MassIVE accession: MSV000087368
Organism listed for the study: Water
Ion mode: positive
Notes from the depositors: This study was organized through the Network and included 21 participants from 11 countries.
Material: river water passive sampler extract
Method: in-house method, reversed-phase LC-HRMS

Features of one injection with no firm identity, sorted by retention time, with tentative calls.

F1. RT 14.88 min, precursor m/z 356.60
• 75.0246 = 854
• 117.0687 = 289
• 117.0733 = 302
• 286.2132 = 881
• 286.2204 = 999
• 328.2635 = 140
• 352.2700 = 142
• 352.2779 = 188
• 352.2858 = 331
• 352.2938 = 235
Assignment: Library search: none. No confident formula.

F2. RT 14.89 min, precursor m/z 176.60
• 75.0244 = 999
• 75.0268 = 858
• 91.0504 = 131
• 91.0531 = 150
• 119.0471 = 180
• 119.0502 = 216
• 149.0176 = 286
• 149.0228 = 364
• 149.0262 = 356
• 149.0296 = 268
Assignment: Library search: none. No confident formula.

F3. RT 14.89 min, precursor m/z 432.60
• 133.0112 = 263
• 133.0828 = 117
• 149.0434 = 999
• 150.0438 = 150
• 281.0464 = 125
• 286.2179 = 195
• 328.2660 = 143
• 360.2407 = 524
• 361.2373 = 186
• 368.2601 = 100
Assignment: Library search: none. No confident formula.

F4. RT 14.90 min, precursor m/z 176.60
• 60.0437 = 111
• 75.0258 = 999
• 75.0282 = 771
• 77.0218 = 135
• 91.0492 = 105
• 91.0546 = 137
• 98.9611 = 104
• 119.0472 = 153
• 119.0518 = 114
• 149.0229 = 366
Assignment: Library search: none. No confident formula.

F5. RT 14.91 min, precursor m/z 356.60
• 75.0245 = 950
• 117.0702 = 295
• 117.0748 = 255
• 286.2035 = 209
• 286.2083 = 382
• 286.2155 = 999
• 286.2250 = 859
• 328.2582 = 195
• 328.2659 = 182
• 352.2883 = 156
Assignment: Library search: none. No confident formula. By mass alone: 117.0702 C9H9+.

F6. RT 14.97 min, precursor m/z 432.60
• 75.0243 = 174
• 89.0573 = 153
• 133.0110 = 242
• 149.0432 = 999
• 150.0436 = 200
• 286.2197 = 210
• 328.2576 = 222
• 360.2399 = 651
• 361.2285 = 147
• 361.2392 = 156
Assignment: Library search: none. No confident formula.

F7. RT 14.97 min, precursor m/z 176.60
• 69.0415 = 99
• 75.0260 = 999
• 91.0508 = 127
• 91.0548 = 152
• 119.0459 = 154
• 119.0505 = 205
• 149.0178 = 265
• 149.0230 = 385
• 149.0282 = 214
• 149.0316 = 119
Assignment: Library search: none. No confident formula.

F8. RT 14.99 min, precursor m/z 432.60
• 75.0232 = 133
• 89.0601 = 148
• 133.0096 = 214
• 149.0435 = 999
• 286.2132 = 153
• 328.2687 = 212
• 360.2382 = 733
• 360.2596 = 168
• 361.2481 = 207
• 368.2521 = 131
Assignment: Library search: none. No confident formula. By mass alone: 89.0601 C4H9O2+.
